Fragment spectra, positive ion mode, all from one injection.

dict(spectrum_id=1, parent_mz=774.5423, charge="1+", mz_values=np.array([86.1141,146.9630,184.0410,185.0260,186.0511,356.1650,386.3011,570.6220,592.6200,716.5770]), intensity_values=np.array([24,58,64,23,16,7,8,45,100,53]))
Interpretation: Best ion formula, uncertain: C45H77NO7P+. This scan alone may not settle the call. Some main peaks are unassigned, so the spectrum may be mixed. Retention time: 25.4 min.

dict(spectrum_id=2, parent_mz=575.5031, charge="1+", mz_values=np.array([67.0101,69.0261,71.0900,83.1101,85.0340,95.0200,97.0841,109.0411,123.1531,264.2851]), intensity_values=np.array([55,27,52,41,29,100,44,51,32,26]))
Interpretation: Composition C37H67O4+; not identified further. This scan alone may not settle the call. Some main peaks are unassigned, so the spectrum may be mixed. Retention time: 25.4 min.

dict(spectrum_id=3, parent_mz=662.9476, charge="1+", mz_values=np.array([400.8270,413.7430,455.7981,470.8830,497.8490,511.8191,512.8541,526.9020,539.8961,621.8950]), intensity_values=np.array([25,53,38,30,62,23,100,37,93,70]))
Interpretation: Reads as inorganic or metal-containing ion. Retention time: 25.4 min.

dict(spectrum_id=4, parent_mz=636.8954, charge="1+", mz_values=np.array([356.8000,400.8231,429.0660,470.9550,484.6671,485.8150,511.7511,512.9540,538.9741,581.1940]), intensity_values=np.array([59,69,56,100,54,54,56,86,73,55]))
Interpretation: Reads as inorganic or metal-containing ion. Retention time: 25.4 min.

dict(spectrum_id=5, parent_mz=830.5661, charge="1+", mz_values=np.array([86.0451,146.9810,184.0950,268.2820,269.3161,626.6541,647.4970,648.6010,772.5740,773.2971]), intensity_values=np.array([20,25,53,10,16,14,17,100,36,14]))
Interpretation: Best ion formula, uncertain: C46H82NNaO8P+. Retention time: 25.4 min.

dict(spectrum_id=6, parent_mz=828.5521, charge="1+", mz_values=np.array([86.0411,124.9660,146.9931,184.0871,185.0361,349.2631,623.7030,645.5491,646.0840,769.4590]), intensity_values=np.array([8,2,6,100,12,2,4,67,3,16]), assignment=["","","","C13H12O+•","","","","","",""])
Interpretation: Likely the lipid PC 38:6 (C46H80NO8P, [M+Na]+). This ion alone may not settle the call. Retention time: 25.4 min.

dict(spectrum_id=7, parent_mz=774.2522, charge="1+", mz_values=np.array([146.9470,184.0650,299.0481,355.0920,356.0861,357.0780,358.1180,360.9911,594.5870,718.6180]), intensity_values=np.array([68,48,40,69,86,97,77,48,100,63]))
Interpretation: Reads as siloxane background ion. This scan alone may not settle the call. Retention time: 25.4 min.

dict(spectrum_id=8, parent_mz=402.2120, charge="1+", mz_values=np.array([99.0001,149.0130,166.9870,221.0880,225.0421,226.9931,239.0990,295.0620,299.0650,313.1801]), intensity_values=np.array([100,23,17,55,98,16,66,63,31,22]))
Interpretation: Reads as siloxane background ion. This scan alone may not settle the call. Retention time: 25.4 min.

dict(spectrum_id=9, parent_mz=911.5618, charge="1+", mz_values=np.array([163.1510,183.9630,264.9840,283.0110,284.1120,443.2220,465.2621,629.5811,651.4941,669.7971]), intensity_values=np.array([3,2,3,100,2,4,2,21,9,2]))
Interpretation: Composition C47H85NaO13P+; not identified further. This ion alone may not settle the call. Retention time: 25.4 min.

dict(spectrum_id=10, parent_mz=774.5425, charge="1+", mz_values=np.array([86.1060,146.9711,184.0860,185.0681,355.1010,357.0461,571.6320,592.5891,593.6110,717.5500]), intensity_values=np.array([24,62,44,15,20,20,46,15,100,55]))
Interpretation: Best ion formula, uncertain: C45H77NO7P+. This scan alone may not settle the call. Retention time: 25.4 min.

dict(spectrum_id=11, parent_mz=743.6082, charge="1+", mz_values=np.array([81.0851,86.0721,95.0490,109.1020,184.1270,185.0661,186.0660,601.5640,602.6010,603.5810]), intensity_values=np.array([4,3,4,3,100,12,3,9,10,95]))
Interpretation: Best ion formula, uncertain: C42H84N2O6P+. This scan alone may not settle the call. Some main peaks are unassigned, so the spectrum may be mixed. Retention time: 25.4 min.

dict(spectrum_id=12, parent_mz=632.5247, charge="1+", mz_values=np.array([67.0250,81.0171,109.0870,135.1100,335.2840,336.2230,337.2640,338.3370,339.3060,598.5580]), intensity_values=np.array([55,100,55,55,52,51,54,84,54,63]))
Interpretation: Composition C39H70NO5+; not identified further. This scan alone may not settle the call. Some main peaks are unassigned, so the spectrum may be mixed. Retention time: 25.4 min.

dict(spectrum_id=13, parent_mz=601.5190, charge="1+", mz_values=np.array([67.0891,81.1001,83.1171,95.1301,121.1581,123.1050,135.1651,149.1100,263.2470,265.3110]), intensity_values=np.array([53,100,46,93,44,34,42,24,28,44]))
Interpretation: Composition C39H69O4+; not identified further. This scan alone may not settle the call. Some main peaks are unassigned, so the spectrum may be mixed. Retention time: 25.4 min.

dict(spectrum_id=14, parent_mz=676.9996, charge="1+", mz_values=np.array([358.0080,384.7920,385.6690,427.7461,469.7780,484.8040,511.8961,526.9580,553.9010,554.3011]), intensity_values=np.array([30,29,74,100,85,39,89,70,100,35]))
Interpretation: Reads as inorganic or metal-containing ion. Retention time: 25.4 min.

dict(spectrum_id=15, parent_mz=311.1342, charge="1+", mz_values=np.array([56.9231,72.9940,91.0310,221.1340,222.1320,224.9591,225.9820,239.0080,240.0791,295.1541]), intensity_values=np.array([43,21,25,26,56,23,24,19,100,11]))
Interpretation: Reads as siloxane background ion. This scan alone may not settle the call. Retention time: 25.4 min.

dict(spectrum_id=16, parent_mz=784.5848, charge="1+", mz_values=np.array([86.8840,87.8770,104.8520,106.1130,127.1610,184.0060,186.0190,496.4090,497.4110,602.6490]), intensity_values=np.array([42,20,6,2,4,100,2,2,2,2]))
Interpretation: Best ion formula, uncertain: C44H83NO8P+. Retention time: 25.4 min.

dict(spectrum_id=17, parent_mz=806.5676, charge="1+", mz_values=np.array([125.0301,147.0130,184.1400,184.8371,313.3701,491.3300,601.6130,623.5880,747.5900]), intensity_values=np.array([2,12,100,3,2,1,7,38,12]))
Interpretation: Best ion formula, uncertain: C44H82NNaO8P+. Some main peaks are unassigned, so the spectrum may be mixed. Retention time: 25.4 min.

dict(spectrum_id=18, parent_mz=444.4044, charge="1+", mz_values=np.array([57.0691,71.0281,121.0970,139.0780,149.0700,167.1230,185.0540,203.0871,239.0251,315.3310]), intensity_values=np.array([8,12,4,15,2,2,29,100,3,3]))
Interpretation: Composition C26H54NO4+; not identified further. This scan alone may not settle the call. Retention time: 25.4 min.

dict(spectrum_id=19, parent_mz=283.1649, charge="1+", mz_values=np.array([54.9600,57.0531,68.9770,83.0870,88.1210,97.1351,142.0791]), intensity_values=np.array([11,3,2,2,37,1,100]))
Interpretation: Best ion formula, uncertain: C14H23N2O4+. This scan alone may not settle the call. Retention time: 25.4 min.

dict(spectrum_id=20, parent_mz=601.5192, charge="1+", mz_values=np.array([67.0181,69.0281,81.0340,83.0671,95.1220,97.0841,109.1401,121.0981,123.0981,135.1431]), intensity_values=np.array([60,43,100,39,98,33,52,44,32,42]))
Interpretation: Best ion formula, uncertain: C39H69O4+. Some main peaks are unassigned, so the spectrum may be mixed. Retention time: 25.4 min.

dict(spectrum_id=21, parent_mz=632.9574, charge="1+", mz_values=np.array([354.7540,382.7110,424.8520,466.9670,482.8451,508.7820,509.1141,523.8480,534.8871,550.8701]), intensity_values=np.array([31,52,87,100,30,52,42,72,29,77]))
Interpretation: Reads as inorganic or metal-containing ion. Retention time: 25.4 min.

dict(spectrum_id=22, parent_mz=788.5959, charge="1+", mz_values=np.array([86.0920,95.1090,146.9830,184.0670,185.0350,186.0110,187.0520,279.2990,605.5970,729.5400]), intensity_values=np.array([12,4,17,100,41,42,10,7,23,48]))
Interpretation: Best ion formula, uncertain: C47H83NO6P+. Retention time: 25.4 min.

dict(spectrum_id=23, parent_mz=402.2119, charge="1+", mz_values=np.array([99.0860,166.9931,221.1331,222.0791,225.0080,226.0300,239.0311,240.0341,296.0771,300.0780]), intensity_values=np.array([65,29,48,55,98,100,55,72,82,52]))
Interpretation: Reads as siloxane background ion. This scan alone may not settle the call. Retention time: 25.5 min.

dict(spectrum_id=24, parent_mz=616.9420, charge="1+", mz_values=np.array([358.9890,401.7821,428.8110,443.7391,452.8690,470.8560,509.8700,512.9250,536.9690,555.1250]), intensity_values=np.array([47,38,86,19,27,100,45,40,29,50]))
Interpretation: Reads as inorganic or metal-containing ion. Retention time: 25.5 min.

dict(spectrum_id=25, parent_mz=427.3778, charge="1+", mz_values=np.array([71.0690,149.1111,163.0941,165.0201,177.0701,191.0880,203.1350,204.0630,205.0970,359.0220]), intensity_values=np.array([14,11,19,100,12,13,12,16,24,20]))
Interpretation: Composition C26H51O4+; not identified further. This scan alone may not settle the call. Some main peaks are unassigned, so the spectrum may be mixed. Retention time: 25.5 min.

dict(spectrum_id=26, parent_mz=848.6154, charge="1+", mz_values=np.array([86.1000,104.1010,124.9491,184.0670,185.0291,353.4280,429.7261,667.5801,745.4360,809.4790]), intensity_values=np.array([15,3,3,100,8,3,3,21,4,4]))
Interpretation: Best ion formula, uncertain: C49H87NO8P+. Some main peaks are unassigned, so the spectrum may be mixed. Retention time: 25.5 min.

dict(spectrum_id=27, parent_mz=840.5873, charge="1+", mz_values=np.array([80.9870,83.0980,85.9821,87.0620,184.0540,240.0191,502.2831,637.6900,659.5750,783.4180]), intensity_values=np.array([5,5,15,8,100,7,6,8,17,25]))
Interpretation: Best ion formula, uncertain: C48H84NNaO7P+. This ion alone may not settle the call. Retention time: 25.5 min.

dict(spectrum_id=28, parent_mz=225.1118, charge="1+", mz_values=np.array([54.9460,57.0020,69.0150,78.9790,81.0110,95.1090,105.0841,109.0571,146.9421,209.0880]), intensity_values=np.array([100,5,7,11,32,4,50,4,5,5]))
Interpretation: Composition C12H17O4+; not identified further. This scan alone may not settle the call. Retention time: 25.5 min.

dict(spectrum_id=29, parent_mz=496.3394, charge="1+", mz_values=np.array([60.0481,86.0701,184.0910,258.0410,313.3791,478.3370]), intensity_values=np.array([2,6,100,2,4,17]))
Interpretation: Best ion formula, uncertain: C24H51NO7P+. This scan alone may not settle the call. Some main peaks are unassigned, so the spectrum may be mixed. Retention time: 25.5 min.

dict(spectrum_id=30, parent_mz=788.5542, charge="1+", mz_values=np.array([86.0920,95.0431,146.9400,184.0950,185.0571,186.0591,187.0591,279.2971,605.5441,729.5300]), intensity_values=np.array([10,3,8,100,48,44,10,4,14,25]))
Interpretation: Best ion formula, uncertain: C44H80NNaO7P+. This scan alone may not settle the call. Retention time: 25.5 min.

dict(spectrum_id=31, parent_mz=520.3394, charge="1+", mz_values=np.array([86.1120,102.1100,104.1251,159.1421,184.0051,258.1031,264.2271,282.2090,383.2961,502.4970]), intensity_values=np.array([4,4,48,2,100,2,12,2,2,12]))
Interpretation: Composition C26H51NO7P+; not identified further. This scan alone may not settle the call. Some main peaks are unassigned, so the spectrum may be mixed. Retention time: 25.5 min.

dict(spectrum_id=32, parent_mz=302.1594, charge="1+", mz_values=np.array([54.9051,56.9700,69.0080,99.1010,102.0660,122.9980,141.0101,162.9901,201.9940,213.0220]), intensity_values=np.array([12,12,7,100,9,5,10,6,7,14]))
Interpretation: Composition C14H24NO6+; not identified further. This scan alone may not settle the call. Retention time: 25.5 min.

dict(spectrum_id=33, parent_mz=856.5815, charge="1+", mz_values=np.array([86.0890,146.9360,184.0750,185.1240,511.4580,512.2790,652.6340,673.5740,674.5731,798.5931]), intensity_values=np.array([14,22,28,6,12,9,16,15,100,34]), assignment=["","","C12H10NO+","","","","","","",""])
Interpretation: A weak lead: PC 40:6, C48H84NO8P, [M+Na]+. This scan alone may not settle the call. Retention time: 25.5 min.

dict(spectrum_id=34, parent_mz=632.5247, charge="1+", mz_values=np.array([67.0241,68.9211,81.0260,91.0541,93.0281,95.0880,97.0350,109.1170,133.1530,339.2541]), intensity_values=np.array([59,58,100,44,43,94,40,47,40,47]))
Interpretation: Best ion formula, uncertain: C39H70NO5+. Some main peaks are unassigned, so the spectrum may be mixed. Retention time: 25.5 min.

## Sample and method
Species: Homo sapiens
MS platform: Orbitrap Eclipse
Sample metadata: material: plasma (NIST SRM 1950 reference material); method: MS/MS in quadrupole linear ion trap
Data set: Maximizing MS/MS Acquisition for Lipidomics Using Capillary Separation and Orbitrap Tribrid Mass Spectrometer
